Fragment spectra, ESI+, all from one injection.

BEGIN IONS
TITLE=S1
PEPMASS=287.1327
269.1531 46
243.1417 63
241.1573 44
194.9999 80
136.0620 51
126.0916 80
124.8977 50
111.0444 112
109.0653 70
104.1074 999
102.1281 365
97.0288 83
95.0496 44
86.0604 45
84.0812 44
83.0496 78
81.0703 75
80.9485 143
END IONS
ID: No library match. No confident formula. Low-mass fragments fit 136.0620 C5H6N5+, 111.0444 C6H7O2+, 109.0653 C7H9O+, 104.1074 C5H14NO+, 97.0288 C5H5O2+, 83.0496 C5H7O+, 81.0703 C6H9+. Possible markers: 104.1074 (choline). Observed at 0.6 min.

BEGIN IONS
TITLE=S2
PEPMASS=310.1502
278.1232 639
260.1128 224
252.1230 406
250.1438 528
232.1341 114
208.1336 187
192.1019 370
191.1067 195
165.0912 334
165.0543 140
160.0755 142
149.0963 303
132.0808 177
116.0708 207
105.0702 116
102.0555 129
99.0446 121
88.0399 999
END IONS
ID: Ion C12H24NO8+, likely [M+H]+ of C12H23NO8; structure open. A better scan would help confirm this. Confidence 0.73. Observed at 0.7 min.
Peak assignments: 278.1232 C11H20NO7+ (CH4O lost); 260.1128 C11H18NO6+ (CH6O2 lost); 192.1019 C11H14NO2+; 165.0912 C10H13O2+; 165.0543 C9H9O3+; 160.0755 C10H10NO+; 149.0963 C10H13O+; 132.0808 C9H10N+; 116.0708 C5H10NO2+; 105.0702 C8H9+; 102.0555 C4H8NO2+; 99.0446 C5H7O2+; 88.0399 C3H6NO2+

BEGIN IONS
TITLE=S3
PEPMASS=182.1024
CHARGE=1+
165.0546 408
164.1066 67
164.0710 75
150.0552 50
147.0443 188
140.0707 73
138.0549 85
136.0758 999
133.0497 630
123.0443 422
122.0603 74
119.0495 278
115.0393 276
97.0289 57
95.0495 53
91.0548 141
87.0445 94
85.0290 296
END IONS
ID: Ion C6H16NO5+, likely [M+NH4]+ of C6H12O5; structure open. Much of the strong signal is not assigned to this ion. Observed at 0.9 min.

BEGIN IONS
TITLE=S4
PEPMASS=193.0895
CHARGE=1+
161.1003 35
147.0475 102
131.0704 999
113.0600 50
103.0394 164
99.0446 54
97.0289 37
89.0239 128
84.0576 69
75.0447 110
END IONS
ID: Ion C8H17O3S+, likely [M]+ of C8H17O3S; structure open. Confidence 0.72. Observed at 0.7 min.
Peak assignments: 147.0475 C6H11O2S+ (C2H6O lost); 131.0704 C6H11O3+ (C2H6S lost); 113.0600 C6H9O2+ (C2H8OS lost); 103.0394 C4H7O3+ (C4H10S lost); 99.0446 C5H7O2+ (C3H10OS lost); 89.0239 C3H5O3+; 75.0447 C3H7O2+
Possible structures for C8H17O3S [M]+ (probability): COC(=O)C(O)CCC[S+](C)C (in silico): 0.12; COC(=O)C(CC[S+](C)C)OC (in silico): 0.03; none of these: 0.85

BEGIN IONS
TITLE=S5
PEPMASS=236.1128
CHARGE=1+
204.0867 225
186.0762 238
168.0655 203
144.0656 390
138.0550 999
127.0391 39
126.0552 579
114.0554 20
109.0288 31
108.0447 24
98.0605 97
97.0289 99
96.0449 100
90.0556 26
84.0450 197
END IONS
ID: Likely Methyl 2-acetamido-2-deoxy-glucopyranoside, COC1OC(CO)C(O)C(O)C1NC(C)=O or a close isomer (C9H17NO6, [M+H]+). Class: Organooxygen compounds. Confidence 0.78. Observed at 0.8 min.
Peak assignments: 204.0867 C8H14NO5+ (CH4O lost); 186.0762 C8H12NO4+ (CH6O2 lost); 168.0655 C8H10NO3+ (CH8O3 lost); 144.0656 C6H10NO3+ (C3H8O3 lost); 138.0550 C7H8NO2+ (C2H10O4 lost); 126.0552 C6H8NO2+; 98.0605 C5H8NO+; 97.0289 C5H5O2+; 96.0449 C5H6NO+; 84.0450 C4H6NO+

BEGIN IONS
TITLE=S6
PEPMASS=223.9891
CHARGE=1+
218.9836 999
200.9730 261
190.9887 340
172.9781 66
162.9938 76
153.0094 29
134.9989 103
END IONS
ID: Reads as metal adduct ion. Confidence 0.58. Observed at 0.5 min.

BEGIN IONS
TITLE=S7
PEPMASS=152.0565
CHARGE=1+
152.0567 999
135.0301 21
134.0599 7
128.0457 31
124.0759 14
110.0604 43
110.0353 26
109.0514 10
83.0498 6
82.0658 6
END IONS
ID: The ion is C5H6N5O+. Observed at 0.9 min.

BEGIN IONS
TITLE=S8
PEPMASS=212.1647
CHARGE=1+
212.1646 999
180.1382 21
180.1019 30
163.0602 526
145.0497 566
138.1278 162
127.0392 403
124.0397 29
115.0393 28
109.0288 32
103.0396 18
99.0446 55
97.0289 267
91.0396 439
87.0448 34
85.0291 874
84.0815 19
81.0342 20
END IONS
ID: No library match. No confident formula. Low-mass fragments fit 138.1278 C9H16N+, 99.0446 C5H7O2+, 97.0289 C5H5O2+, 85.0291 C4H5O2+. Observed at 0.7 min.

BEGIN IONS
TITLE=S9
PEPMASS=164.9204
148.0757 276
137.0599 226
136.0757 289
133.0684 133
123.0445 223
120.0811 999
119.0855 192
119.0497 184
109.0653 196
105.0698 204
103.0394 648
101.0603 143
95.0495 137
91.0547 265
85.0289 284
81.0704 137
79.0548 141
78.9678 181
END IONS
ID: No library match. No confident formula. Observed at 0.6 min.

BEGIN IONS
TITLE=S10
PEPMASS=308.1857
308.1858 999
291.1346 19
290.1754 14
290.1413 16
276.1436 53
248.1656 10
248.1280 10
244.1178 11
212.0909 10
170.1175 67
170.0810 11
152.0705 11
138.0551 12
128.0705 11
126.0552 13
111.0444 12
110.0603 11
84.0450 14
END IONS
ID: Tentative composition C17H26NO4+. A better scan would help confirm this. Confidence 0.83. Observed at 0.7 min.
Peak assignments: 308.1858 precursor; 290.1754 C17H24NO3+ (H2O lost); 248.1656 C15H22NO2+ (C2H4O2 lost); 248.1280 C14H18NO3+ (C3H8O lost); 170.1175 C9H16NO2+; 170.0810 C8H12NO3+; 152.0705 C8H10NO2+; 138.0551 C7H8NO2+; 128.0705 C6H10NO2+; 126.0552 C6H8NO2+; 111.0444 C6H7O2+; 110.0603 C6H8NO+; 84.0450 C4H6NO+

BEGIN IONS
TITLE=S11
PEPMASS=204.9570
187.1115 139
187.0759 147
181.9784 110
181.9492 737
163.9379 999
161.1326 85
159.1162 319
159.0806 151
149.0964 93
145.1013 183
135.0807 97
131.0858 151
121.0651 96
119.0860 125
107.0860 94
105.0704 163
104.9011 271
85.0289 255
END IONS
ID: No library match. No confident formula. Observed at 0.6 min.

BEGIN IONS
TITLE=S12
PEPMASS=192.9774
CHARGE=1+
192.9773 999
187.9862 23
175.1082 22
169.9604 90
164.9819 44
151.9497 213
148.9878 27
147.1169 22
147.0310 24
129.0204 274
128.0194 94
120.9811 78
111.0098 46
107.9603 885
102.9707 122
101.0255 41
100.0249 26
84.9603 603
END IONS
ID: Likely calcium adduct ion: CaC3H4N3O3Na+. Confidence 0.76. Observed at 0.5 min.

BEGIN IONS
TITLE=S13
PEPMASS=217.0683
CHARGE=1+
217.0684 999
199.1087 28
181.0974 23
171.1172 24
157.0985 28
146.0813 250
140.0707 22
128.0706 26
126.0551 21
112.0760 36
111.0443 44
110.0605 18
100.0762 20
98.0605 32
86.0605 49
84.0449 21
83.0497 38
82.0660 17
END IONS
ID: Tentative composition C7H14NaO6+. Observed at 0.8 min.

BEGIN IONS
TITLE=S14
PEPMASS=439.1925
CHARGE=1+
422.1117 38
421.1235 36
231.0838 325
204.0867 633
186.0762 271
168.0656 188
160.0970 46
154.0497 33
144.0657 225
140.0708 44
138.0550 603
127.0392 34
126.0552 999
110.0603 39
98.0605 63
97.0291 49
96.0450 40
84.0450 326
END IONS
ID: Tentatively alpha-GalNpAc-(1->3)-GalpNAc-OMe, COC1OC(CO)C(O)C(OC2OC(CO)C(O)C(O)C2NC(C)=O)C1NC(C)=O or a related isomer (C17H30N2O11, [M+H]+). Class: Organooxygen compounds. Confidence 0.52. Observed at 0.9 min.
Peak assignments: 231.0838 C5H15N2O8+; 204.0867 C8H14NO5+; 186.0762 C8H12NO4+; 168.0656 C8H10NO3+; 160.0970 C7H14NO3+; 144.0657 C6H10NO3+; 140.0708 C7H10NO2+; 138.0550 C7H8NO2+; 126.0552 C6H8NO2+; 98.0605 C5H8NO+; 97.0291 C5H5O2+; 96.0450 C5H6NO+; 84.0450 C4H6NO+
Possible structures for C17H30N2O11 [M+H]+ (probability): alpha-GalNpAc-(1->3)-GalpNAc-OMe, COC1OC(CO)C(O)C(OC2OC(CO)C(O)C(O)C2NC(C)=O)C1NC(C)=O: 0.06; COC1OC(CO)C(OC2OC(CO)C(O)C(O)C2NC(C)=O)C(O)C1NC(C)=O: 0.06; none of these: 0.88

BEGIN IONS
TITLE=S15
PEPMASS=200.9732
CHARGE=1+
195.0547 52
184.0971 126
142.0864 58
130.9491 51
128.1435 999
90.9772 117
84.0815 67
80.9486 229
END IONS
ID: Reads as inorganic or metal-containing ion. A better scan would help confirm this. Confidence 0.78. Observed at 0.6 min.

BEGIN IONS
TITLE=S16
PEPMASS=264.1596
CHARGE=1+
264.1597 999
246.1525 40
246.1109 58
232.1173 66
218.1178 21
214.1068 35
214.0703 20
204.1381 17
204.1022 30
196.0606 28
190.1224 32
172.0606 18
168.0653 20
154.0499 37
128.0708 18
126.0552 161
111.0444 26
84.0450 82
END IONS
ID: Tentative composition C15H22NO3+. Confidence 0.76. Observed at 0.7 min.
Peak assignments: 264.1597 precursor; 218.1178 C13H16NO2+ (C2H6O lost); 204.1381 C13H18NO+ (C2H4O2 lost); 204.1022 C12H14NO2+ (C3H8O lost); 190.1224 C12H16NO+ (C3H6O2 lost); 168.0653 C8H10NO3+ (C7H12 lost); 154.0499 C7H8NO3+; 128.0708 C6H10NO2+; 126.0552 C6H8NO2+; 111.0444 C6H7O2+; 84.0450 C4H6NO+

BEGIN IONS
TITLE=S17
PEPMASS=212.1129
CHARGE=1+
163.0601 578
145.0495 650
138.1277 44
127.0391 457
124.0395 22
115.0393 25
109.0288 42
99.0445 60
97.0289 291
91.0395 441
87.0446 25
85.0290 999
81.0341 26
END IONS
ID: Tentatively Methyl beta-galactoside, COC1OC(CO)C(O)C(O)C1O or a related isomer (C7H14O6, [M+NH4]+). Confidence 0.51. Observed at 0.7 min.
Peak assignments: 163.0601 C6H11O5+ (CH7NO lost); 145.0495 C6H9O4+ (CH9NO2 lost); 127.0391 C6H7O3+ (CH11NO3 lost); 109.0288 C6H5O2+; 99.0445 C5H7O2+; 97.0289 C5H5O2+; 91.0395 C3H7O3+; 85.0290 C4H5O2+
Possible structures for C7H14O6 [M+NH4]+ (probability): Methyl beta-galactoside, COC1OC(CO)C(O)C(O)C1O: 0.51; 1-(5-hydroxy-4-methoxy-1,3-dioxan-2-yl)ethane-1,2-diol, COC1OC(C(O)CO)OCC1O: 0.11; none of these: 0.38

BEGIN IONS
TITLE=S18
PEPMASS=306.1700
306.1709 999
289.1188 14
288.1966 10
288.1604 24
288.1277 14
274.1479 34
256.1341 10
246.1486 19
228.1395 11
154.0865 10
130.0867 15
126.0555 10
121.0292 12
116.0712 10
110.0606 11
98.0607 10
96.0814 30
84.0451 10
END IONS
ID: Tentative composition C17H24NO4+. A better scan would help confirm this. Confidence 0.85. Observed at 0.7 min.
Peak assignments: 306.1709 precursor; 288.1604 C17H22NO3+ (H2O lost); 256.1341 C16H18NO2+ (CH6O2 lost); 246.1486 C15H20NO2+ (C2H4O2 lost); 228.1395 C15H18NO+ (C2H6O3 lost); 154.0865 C8H12NO2+; 130.0867 C6H12NO2+; 126.0555 C6H8NO2+; 121.0292 C7H5O2+; 116.0712 C5H10NO2+; 110.0606 C6H8NO+; 98.0607 C5H8NO+; 96.0814 C6H10N+; 84.0451 C4H6NO+

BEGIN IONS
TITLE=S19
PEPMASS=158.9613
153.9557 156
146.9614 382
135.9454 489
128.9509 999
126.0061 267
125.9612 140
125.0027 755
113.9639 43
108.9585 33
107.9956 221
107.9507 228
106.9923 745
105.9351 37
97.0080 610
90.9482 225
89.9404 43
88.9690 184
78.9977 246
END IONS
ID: Likely iron adduct ion: FeC3H5NO3+. Confidence 0.97. Observed at 0.5 min.

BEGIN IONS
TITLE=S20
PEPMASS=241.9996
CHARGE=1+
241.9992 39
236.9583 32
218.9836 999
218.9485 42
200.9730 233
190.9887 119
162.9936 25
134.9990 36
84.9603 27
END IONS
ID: Reads as inorganic or metal-containing ion. Confidence 0.80. Observed at 0.6 min.

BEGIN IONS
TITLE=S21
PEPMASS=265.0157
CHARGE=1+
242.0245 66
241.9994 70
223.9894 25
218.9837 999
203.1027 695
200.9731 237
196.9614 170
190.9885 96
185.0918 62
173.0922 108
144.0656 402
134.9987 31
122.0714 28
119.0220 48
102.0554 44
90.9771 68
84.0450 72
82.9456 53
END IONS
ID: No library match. No confident formula. Observed at 0.6 min.

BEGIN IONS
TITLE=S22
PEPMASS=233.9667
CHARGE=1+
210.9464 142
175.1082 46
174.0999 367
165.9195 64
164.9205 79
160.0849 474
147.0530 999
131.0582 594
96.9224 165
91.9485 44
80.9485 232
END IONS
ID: Reads as inorganic or metal-containing ion. A better scan would help confirm this. Confidence 0.78. Observed at 0.6 min.

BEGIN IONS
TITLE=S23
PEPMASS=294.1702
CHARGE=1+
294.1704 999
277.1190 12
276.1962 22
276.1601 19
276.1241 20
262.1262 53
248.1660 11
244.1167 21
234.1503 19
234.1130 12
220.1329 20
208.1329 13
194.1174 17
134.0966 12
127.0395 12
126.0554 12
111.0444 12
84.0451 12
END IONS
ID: Tentative composition C16H24NO4+. Confidence 0.54. Observed at 0.7 min.
Peak assignments: 294.1704 precursor; 276.1601 C16H22NO3+ (H2O lost); 248.1660 C15H22NO2+ (CH2O2 lost); 234.1503 C14H20NO2+ (C2H4O2 lost); 234.1130 C13H16NO3+ (C3H8O lost); 194.1174 C11H16NO2+; 134.0966 C9H12N+; 127.0395 C6H7O3+; 126.0554 C6H8NO2+; 111.0444 C6H7O2+; 84.0451 C4H6NO+

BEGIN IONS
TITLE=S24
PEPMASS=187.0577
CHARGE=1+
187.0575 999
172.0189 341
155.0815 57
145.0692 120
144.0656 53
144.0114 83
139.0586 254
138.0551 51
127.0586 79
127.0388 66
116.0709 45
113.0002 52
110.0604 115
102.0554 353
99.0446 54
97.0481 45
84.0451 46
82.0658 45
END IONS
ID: The ion is C6H12NaO5+. Observed at 0.8 min.

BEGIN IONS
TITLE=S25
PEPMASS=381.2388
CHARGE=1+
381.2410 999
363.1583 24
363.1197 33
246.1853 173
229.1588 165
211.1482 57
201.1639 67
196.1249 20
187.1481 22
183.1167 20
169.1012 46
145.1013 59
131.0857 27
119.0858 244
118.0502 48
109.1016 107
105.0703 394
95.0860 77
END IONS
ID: Tentative composition C20H33N2O5+. Another ion of the same compound would help confirm this. Confidence 0.57. Observed at 0.7 min.
Peak assignments: 381.2410 precursor; 246.1853 C16H24NO+; 229.1588 C16H21O+; 201.1639 C15H21+; 187.1481 C14H19+; 183.1167 C14H15+; 169.1012 C13H13+; 145.1013 C11H13+; 131.0857 C10H11+; 119.0858 C9H11+; 118.0502 C4H8NO3+; 109.1016 C8H13+; 105.0703 C8H9+; 95.0860 C7H11+

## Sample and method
Source given for the study: environmental samples
Mass spectrometer: Q Exactive
Preparation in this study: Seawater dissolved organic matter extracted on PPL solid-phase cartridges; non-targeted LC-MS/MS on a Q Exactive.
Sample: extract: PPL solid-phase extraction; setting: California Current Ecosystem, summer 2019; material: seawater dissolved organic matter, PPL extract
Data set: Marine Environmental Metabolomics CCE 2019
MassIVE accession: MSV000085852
